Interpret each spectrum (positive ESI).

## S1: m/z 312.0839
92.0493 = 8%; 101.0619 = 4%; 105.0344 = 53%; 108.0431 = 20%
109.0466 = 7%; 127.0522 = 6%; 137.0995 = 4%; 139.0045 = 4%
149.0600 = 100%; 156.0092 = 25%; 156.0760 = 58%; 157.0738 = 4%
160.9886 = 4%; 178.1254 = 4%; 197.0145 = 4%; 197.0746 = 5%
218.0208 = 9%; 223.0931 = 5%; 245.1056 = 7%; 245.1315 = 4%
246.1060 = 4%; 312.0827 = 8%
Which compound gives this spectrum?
Small ions: 156.0760 C6H10N3O2+, 92.0493 C6H6N+. Formula candidates: C15H13F3NO3+, score 0.13. RT 4.5 min.

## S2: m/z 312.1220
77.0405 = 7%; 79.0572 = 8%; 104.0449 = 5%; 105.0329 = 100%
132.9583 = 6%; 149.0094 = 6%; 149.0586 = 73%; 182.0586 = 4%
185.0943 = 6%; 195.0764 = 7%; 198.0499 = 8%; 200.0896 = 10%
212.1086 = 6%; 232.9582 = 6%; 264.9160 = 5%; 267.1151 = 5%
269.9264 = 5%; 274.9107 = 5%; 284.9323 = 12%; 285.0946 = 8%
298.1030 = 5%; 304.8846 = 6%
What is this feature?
Best ion formula, uncertain: C18H18NO4+. RT 4.9 min.
Fragment ions: 105.0329: C7H5O+ | 149.0586: C9H9O2+ loss of C9H9NO2 | 182.0586: C12H8NO+ loss of C6H10O3

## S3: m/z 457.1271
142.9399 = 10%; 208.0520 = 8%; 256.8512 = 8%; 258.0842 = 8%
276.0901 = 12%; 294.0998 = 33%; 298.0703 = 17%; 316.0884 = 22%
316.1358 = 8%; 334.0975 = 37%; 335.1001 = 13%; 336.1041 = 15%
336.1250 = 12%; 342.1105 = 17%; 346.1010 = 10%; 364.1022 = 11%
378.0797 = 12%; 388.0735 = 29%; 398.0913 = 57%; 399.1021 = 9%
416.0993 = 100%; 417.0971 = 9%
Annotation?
No confident match or formula. RT 6.0 min.

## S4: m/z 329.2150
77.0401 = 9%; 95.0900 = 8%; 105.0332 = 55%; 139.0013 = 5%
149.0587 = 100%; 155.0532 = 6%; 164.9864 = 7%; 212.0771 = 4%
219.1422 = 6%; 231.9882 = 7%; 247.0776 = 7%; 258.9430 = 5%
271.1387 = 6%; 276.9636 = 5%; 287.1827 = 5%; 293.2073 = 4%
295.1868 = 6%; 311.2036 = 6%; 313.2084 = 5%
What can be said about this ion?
Formula candidates: C18H33O3S+, score 0.11. RT 6.9 min.

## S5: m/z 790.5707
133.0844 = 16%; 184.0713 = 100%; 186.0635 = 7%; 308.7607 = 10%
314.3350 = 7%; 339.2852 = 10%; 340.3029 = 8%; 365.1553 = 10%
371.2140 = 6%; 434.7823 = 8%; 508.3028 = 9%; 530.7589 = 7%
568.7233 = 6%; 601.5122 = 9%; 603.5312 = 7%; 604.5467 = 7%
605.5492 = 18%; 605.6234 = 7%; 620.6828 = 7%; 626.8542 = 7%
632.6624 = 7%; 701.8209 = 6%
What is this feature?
Best ion formula, uncertain: C46H81NO7P+. RT 7.8 min.

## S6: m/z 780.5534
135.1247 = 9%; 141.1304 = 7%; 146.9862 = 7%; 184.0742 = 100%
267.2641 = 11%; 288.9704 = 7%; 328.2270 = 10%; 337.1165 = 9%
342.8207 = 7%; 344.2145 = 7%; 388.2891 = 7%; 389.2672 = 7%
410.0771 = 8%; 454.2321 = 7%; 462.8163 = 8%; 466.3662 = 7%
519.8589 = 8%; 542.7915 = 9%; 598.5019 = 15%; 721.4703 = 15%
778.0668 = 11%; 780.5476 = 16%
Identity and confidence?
Likely the lipid PC 36:5 (C44H78NO8P, [M+H]+). RT 8.2 min.
Fragment ions: 184.0742: C12H10NO+ | 328.2270: C21H30NO2+ | 389.2672: C24H37O4+ | 454.2321: C23H37NO6P+ | 780.5476: precursor

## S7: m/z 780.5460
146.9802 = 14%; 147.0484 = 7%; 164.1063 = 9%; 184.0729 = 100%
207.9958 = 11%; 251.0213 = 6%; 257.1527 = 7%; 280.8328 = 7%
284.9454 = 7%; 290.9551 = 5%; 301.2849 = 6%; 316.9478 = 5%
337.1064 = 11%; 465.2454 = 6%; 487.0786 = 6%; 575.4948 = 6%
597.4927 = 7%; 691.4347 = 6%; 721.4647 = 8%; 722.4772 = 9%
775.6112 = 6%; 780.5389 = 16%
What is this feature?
Best ion formula, uncertain: C42H80NNaO8P+. This ion alone may not settle the call. RT 8.7 min.
Fragment ions: 164.1063: C10H14NO+ | 257.1527: C17H21O2+

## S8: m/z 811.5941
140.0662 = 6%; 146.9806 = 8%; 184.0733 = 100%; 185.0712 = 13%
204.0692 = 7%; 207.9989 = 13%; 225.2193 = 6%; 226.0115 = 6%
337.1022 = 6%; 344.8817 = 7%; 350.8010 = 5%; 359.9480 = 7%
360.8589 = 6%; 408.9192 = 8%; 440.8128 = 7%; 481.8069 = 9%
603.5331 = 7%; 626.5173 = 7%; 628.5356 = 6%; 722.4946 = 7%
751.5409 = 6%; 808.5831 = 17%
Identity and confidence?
Best ion formula, uncertain: C45H84N2O8P+. RT 9.0 min.
Fragment ions: 184.0733: C5H15NO4P+ | 207.9989: C5H7NO6P+ | 226.0115: C5H9NO7P+

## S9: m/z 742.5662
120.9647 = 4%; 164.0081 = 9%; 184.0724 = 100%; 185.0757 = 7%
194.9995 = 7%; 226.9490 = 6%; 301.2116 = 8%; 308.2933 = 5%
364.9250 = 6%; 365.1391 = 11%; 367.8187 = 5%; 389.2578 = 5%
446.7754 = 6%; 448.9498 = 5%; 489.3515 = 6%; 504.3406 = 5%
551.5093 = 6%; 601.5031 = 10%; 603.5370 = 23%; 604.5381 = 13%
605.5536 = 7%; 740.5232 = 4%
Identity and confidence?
Best ion formula, uncertain: C40H82NNaO7P+. This ion alone may not settle the call. RT 9.0 min.
Fragment ions: 164.0081: C2H8NNaO4P+ | 308.2933: C20H38NO+ | 504.3406: C24H52NNaO6P+

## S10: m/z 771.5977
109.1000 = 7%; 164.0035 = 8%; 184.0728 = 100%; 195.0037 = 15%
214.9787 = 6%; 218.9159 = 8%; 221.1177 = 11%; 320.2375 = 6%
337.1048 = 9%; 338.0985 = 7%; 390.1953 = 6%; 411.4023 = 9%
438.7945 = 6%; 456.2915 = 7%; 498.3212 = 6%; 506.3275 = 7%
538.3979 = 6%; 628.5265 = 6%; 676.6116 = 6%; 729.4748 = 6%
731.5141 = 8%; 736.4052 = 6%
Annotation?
Tentatively the lipid SM 38:3;O3 (C43H83N2O7P, [M+H]+). RT 9.1 min.
Fragment ions: 109.1000: C8H13+ | 184.0728: C5H15NO4P+ | 221.1177: C13H17O3+ | 320.2375: C23H30N+ | 628.5265: C40H70NO4+ loss of C3H14NO3P

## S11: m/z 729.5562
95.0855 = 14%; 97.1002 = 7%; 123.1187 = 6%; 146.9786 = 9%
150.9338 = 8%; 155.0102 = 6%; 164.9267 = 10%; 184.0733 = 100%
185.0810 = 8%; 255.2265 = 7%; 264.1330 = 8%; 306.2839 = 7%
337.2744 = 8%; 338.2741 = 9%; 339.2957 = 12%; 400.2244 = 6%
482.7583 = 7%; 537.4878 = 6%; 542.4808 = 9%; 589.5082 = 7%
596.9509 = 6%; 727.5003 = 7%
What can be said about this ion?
Small ions: 97.1002 C7H13+, 95.0855 C7H11+. RT 9.4 min.

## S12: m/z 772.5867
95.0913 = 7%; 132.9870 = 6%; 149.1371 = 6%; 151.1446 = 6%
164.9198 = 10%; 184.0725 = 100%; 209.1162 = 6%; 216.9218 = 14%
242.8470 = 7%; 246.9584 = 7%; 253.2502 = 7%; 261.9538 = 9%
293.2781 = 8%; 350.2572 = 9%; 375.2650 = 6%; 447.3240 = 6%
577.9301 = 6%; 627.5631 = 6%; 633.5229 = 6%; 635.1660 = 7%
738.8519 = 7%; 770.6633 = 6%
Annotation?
Best ion formula, uncertain: C43H83NO8P+. This scan alone may not settle the call. RT 9.5 min.
Fragment ions: 184.0725: C5H15NO4P+ | 209.1162: C12H17O3+ | 375.2650: C20H40O4P+ | 447.3240: C24H48O5P+

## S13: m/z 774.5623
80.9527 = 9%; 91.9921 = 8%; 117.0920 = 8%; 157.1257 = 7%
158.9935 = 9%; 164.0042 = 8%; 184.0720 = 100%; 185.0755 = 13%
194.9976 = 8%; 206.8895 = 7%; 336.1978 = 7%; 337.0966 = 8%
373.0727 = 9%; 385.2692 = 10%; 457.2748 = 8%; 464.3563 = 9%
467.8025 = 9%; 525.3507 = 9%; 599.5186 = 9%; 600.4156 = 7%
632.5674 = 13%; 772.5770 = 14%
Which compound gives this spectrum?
Likely the lipid PC 34:2;O (C42H80NO9P, [M+H]+). RT 9.8 min.
Fragment ions: 184.0720: C5H15NO4P+ | 385.2692: C18H42O6P+

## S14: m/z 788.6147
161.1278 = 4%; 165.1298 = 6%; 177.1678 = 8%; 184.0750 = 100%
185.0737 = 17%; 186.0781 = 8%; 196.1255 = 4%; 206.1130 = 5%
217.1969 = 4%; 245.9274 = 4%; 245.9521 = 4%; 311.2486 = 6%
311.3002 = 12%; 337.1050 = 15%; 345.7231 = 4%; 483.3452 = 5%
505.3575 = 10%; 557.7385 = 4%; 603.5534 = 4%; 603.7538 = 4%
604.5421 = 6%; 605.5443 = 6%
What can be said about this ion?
Likely the lipid PC 36:1 (C44H86NO8P, [M+H]+). RT 9.9 min.
Fragment ions: 184.0750: C12H10NO+

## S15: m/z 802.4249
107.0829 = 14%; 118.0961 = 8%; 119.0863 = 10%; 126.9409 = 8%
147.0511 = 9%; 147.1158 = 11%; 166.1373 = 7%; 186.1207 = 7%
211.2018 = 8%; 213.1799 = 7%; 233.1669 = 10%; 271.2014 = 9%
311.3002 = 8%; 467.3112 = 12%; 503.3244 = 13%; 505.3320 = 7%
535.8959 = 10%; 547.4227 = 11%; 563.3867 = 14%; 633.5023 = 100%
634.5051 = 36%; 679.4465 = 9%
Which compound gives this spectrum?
Small ions: 147.1158 C11H15+. RT 11.4 min.

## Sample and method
Acquired on: maXis
Study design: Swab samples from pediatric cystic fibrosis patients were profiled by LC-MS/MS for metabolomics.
Run type: pooled QC
Method: maXis LC-MS/MS
Project: Pediatric CF samples
